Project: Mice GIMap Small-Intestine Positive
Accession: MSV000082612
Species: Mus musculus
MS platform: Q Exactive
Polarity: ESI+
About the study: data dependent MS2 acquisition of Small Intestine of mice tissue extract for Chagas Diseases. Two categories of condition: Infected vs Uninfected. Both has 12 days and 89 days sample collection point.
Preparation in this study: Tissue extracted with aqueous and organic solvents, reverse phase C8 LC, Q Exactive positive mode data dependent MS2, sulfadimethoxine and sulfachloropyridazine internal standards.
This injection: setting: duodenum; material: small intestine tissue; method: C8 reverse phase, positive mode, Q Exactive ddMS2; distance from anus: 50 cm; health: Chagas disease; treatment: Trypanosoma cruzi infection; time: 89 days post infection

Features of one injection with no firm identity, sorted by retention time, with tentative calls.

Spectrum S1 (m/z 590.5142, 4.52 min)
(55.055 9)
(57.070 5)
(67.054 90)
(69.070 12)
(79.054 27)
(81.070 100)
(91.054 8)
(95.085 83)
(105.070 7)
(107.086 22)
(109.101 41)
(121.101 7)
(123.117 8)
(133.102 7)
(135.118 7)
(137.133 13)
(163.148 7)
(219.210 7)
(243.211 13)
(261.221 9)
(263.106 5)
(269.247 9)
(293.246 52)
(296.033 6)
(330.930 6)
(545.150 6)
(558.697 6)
Ion C37H68NO4+, likely [M+NH4]+ of C37H64O4; structure open. Confidence 0.79.
Peak formulas, by exact mass: m/z 55.055 C4H7+ | m/z 57.070 C4H9+ | m/z 67.054 C5H7+ | m/z 69.070 C5H9+ | m/z 79.054 C6H7+ | m/z 81.070 C6H9+ | m/z 91.054 C7H7+ | m/z 95.085 C7H11+ | m/z 105.070 C8H9+ | m/z 107.086 C8H11+ | m/z 109.101 C8H13+ | m/z 121.101 C9H13+ | m/z 123.117 C9H15+ | m/z 133.102 C10H13+ | m/z 135.118 C10H15+ | m/z 137.133 C10H17+ | m/z 163.148 C12H19+ | m/z 219.210 C16H27+ | m/z 243.211 C18H27+ | m/z 261.221 C18H29O+ | m/z 269.247 C17H33O2+

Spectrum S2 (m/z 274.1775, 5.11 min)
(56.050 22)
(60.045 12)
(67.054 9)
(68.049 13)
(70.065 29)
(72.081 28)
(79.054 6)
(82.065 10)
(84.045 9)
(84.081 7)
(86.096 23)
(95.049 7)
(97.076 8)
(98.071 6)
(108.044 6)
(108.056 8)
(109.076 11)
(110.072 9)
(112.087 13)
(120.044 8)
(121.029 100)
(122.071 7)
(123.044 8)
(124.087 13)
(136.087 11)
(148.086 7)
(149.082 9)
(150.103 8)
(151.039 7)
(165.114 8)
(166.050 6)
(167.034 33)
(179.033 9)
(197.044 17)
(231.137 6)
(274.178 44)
Tentative composition C13H20N7+. Another ion of the same compound would help confirm this. Confidence 0.72.
Peak formulas, by exact mass: m/z 56.050 C3H6N+ | m/z 67.054 C5H7+ | m/z 68.049 C4H6N+ | m/z 70.065 C4H8N+ | m/z 72.081 C4H10N+ | m/z 79.054 C6H7+ | m/z 82.065 C5H8N+ | m/z 84.081 C5H10N+ | m/z 86.096 C5H12N+ | m/z 97.076 C5H9N2+ | m/z 98.071 C4H8N3+ | m/z 108.056 C5H6N3+ | m/z 109.076 C6H9N2+ | m/z 110.072 C5H8N3+ | m/z 112.087 C5H10N3+ | m/z 122.071 C6H8N3+ | m/z 124.087 C6H10N3+ | m/z 136.087 C7H10N3+ | m/z 149.082 C7H9N4+ | m/z 150.103 C8H12N3+ | m/z 165.114 C8H13N4+ | m/z 274.178 C13H20N7+ precursor

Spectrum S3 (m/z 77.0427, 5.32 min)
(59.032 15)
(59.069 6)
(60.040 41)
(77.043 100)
Ion formula C2H6NO2+; adduct and structure open. The selected precursor is its M+1 isotope peak.
